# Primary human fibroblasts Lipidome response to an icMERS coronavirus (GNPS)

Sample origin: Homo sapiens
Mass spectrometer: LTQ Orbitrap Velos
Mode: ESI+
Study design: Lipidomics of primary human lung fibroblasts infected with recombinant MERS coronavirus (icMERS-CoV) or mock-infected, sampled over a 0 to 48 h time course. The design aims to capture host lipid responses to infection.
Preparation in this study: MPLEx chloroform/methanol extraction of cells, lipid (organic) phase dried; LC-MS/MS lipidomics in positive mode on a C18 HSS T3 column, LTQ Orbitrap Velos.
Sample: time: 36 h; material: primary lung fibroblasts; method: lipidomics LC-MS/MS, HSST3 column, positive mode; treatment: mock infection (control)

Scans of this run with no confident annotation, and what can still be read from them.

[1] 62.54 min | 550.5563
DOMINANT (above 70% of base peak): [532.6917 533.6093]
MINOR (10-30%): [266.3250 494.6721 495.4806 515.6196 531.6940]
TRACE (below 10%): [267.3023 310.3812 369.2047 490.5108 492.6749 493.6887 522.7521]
Ion formula C36H72NO2+; adduct and structure open. This scan alone may not settle the call.

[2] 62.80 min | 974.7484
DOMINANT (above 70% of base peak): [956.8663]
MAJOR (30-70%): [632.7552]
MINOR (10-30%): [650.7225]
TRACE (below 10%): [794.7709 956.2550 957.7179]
Ion formula C54H104NO13+; adduct and structure open. This scan alone may not settle the call. Some main peaks are unassigned, so the spectrum may be mixed.

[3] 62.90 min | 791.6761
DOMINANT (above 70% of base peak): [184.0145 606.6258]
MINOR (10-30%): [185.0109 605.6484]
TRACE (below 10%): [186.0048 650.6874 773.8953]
A weak lead: PC O-37:0, C45H92NO7P, [M+H]+. What was isolated is the M+1 isotope of that ion. Estimated probability 0.53.
